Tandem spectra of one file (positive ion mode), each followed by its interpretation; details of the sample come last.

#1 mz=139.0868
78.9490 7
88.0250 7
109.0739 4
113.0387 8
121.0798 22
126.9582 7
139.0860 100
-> Likely formula C7H10N2O ([M+H]+, ion C7H11N2O+). tR 0.7 min.

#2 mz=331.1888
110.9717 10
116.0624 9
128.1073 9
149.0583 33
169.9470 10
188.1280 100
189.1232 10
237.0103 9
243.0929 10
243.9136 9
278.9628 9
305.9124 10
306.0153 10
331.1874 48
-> Tentative composition C18H28NaO4+. This scan alone may not settle the call. Much of the strong signal is not assigned to this ion. tR 1.4 min.

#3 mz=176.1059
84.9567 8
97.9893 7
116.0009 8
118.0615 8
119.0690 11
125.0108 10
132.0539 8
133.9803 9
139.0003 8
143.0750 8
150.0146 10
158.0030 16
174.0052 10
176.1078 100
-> Tentative composition C11H14NO+. This scan alone may not settle the call. tR 0.7 min.

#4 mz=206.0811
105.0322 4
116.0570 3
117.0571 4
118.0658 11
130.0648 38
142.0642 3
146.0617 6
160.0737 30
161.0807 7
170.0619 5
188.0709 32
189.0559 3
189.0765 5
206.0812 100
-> [M+H]+ of C11H11NO3; best candidate, uncertain: Indolelactic acid, O=C(O)C(O)Cc1c[nH]c2ccccc12. Likely class: Indoles and derivatives. This scan alone may not settle the call. Estimated probability 0.60. tR 2.6 min.
Peaks:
206.0812 = C11H12NO3+ precursor
189.0559 = C11H9O3+ loss of NH3
188.0709 = C11H10NO2+ loss of H2O
142.0642 = C10H8N+ loss of CH2O2 + H2O
130.0648 = C9H8N+ loss of C2H4O3
118.0658 = C8H8N+ loss of C3H4O3
Possible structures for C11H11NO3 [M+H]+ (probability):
60% Indolelactic acid, O=C(O)C(O)Cc1c[nH]c2ccccc12
9% 2-hydroxy-3-(1H-indol-7-yl)propanoic acid, O=C(O)C(O)Cc1cccc2cc[nH]c12
31% none of these

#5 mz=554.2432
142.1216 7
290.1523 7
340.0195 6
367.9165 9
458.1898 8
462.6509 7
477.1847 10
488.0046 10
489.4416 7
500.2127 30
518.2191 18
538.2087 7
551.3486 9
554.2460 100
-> Mass differences fit 2 H2O to 518.2191, 3 H2O to 500.2127. No formula scored well. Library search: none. tR 3.8 min.

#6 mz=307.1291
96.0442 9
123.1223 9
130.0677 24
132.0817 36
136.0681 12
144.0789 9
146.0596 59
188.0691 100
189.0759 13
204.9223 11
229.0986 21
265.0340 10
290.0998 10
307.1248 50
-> Formula candidates: C15H19N2O5+ (55% of fragment height). If right, neutral C15H18N2O5, [M+H]+. If C15H19N2O5+: assigned ions: 229.0986 C13H13N2O2+, 189.0759 C8H13O5+, 146.0596 C9H8NO+, 132.0817 C9H10N+, 96.0442 C5H6NO+. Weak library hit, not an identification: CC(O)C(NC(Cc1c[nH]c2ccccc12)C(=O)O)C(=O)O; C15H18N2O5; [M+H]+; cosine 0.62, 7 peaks. tR 0.9 min.

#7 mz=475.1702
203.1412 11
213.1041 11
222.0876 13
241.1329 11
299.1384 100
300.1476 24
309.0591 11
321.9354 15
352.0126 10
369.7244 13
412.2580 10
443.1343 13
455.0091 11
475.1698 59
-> Mass differences fit C6H8O6 to 299.1384. No formula scored well. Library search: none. tR 3.3 min.

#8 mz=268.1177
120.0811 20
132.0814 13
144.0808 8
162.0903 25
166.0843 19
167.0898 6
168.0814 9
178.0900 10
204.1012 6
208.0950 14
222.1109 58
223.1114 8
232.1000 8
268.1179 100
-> Tentative composition C13H18NO5+. Estimated probability 0.75. tR 0.6 min.
Peaks:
268.1179 = C13H18NO5+ precursor
222.1109 = C12H16NO3+ loss of CH2O2
204.1012 = C12H14NO2+ loss of CH2O2 + H2O
168.0814 = C12H10N+
162.0903 = C10H12NO+
144.0808 = C10H10N+
132.0814 = C9H10N+
120.0811 = C8H10N+

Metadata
Species: Homo sapiens
MS platform: impact
Preparation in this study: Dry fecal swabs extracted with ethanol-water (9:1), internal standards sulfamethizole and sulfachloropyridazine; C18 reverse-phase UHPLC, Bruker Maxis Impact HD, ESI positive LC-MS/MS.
Clinical group: healthy
Time: day 0
Method: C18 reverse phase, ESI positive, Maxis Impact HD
Material: feces
Extract: ethanol-water (9:1)
Project: Malawi Legume Study
